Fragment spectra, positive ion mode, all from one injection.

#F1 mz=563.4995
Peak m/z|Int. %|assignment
93.069|9|C7H9+
95.085|69|C7H11+
97.101|29|C7H13+
107.085|7|C8H11+
109.101|47|C8H13+
111.080|3|C7H11O+
111.116|14|C8H15+
121.101|30|C9H13+
123.117|25|C9H15+
125.132|4|C9H17+
135.117|29|C10H15+
137.132|15|C10H17+
139.112|4|C9H15O+
149.132|15|C11H17+
151.148|8|C11H19+
153.127|3|C10H17O+
163.148|6|C12H19+
165.164|4|C12H21+
177.164|3|C13H21+
225.221|5|C15H29O+
233.226|8|C17H29+
239.237|9|C16H31O+
247.241|4|C18H31+
251.237|15|C17H31O+
265.252|7|C18H33O+
563.502|100|C36H67O4+ (precursor)
Best ion formula, uncertain: C36H67O4+. RT 70.9 min.

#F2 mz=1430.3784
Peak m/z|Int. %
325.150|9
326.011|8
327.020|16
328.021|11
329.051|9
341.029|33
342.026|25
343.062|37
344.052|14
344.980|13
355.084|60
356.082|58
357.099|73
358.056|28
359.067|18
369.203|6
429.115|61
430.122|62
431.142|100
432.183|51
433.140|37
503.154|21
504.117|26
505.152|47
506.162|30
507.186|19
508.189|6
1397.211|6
Reads as siloxane background ion. A better scan would help confirm this. Estimated probability 0.93. RT 70.8 min.

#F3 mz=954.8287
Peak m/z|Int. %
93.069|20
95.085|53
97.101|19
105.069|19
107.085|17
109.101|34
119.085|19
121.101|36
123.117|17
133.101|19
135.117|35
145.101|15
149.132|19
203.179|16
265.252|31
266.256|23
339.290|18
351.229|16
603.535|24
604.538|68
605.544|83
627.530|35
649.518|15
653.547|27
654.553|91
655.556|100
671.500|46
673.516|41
Small ions: 149.132 C11H17+, 145.101 C11H13+, 135.117 C10H15+, 133.101 C10H13+, 123.117 C9H15+, 121.101 C9H13+, 119.085 C9H11+, 109.101 C8H13+, 107.085 C8H11+, 105.069 C8H9+, 97.101 C7H13+, 95.085 C7H11+, 93.069 C7H9+. RT 71.1 min.

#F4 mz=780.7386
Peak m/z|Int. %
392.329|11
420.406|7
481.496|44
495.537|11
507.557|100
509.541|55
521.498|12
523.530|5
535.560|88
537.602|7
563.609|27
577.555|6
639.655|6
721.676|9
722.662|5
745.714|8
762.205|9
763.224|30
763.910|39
Best ion formula, uncertain: C49H98NO5+. RT 71.0 min.

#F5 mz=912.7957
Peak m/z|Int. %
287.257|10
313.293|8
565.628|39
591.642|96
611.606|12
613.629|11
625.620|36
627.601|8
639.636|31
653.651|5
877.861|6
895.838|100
Best ion formula, uncertain: C58H106NO6+. RT 70.9 min.

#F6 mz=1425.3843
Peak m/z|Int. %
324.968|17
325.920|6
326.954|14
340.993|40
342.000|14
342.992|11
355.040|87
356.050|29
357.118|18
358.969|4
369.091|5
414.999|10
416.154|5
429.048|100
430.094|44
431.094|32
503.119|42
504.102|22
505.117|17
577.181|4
Reads as siloxane background ion. A better scan would help confirm this. Estimated probability 0.93. RT 70.7 min.

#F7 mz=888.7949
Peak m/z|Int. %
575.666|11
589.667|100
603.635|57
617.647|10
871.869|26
Best ion formula, uncertain: C56H106NO6+. A better scan would help confirm this. RT 70.9 min.

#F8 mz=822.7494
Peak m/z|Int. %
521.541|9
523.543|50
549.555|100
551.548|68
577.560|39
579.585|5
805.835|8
Best ion formula, uncertain: C51H100NO6+. A better scan would help confirm this. RT 70.7 min.

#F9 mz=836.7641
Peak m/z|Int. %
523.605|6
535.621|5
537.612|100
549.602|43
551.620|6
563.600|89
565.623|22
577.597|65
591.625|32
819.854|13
Best ion formula, uncertain: C52H102NO6+. A better scan would help confirm this. RT 70.7 min.

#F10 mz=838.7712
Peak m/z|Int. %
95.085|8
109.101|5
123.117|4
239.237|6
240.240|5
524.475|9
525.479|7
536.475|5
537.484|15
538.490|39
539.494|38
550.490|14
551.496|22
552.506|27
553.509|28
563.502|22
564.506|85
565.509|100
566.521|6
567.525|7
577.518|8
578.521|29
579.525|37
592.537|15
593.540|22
Small ions: 109.101 C8H13+, 95.085 C7H11+. RT 70.9 min.

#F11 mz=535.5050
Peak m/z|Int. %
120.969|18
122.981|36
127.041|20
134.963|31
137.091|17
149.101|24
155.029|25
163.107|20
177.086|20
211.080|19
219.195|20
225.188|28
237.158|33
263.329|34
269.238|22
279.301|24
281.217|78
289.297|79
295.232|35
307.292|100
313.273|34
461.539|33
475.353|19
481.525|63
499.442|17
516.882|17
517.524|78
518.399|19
Small ions: 163.107 C6H15N2O3+. RT 71.1 min.

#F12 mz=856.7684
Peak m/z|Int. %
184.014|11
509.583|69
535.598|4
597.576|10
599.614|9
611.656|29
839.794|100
Best ion formula, uncertain: C55H102NO5+. A better scan would help confirm this. RT 71.0 min.

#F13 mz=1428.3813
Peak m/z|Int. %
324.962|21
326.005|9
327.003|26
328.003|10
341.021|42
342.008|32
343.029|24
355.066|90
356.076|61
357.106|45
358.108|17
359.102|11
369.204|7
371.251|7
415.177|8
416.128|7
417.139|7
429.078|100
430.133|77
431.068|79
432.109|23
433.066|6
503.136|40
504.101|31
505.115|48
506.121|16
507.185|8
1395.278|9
Reads as siloxane background ion. A better scan would help confirm this. Estimated probability 0.93. RT 70.8 min.

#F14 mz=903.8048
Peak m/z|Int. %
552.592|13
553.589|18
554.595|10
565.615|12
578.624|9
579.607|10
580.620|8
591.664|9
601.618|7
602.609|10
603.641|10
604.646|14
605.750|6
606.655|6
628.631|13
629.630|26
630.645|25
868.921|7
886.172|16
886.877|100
Best ion formula, uncertain: C56H107N2O6+. This ion alone may not settle the call. RT 71.0 min.

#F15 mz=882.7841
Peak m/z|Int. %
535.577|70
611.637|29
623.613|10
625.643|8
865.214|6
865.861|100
Best ion formula, uncertain: C57H104NO5+. A better scan would help confirm this. RT 71.0 min.

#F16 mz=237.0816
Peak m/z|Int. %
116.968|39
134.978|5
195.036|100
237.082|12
Probably not a sample metabolite as such: calcium adduct ion, CaC8H21O3S+. Estimated probability 0.93. RT 71.1 min.

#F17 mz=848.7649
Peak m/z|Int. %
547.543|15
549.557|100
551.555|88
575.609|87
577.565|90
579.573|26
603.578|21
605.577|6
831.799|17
Best ion formula, uncertain: C53H102NO6+. A better scan would help confirm this. RT 70.9 min.

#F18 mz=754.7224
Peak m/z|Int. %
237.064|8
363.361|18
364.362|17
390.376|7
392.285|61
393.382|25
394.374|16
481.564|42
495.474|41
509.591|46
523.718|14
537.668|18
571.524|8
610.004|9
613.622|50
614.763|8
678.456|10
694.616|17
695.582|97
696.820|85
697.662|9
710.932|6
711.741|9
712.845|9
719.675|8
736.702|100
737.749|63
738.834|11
Best ion formula, uncertain: C47H96NO5+. A better scan would help confirm this. RT 71.1 min.

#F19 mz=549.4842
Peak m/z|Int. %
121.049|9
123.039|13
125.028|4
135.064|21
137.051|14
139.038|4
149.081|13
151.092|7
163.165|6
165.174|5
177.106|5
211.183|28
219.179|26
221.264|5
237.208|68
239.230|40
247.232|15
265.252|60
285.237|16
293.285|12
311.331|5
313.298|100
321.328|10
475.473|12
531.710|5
Ion formula C35H65O4+; adduct and structure open. A better scan would help confirm this. RT 70.7 min.

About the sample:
Sample origin: Homo sapiens
Mass spectrometer: LTQ Orbitrap Velos
Run details: treatment: MERS-CoV expressing RFP infection; material: Calu-3 2B4 cells; time: 12 hours; method: lipidomics, positive mode
Project: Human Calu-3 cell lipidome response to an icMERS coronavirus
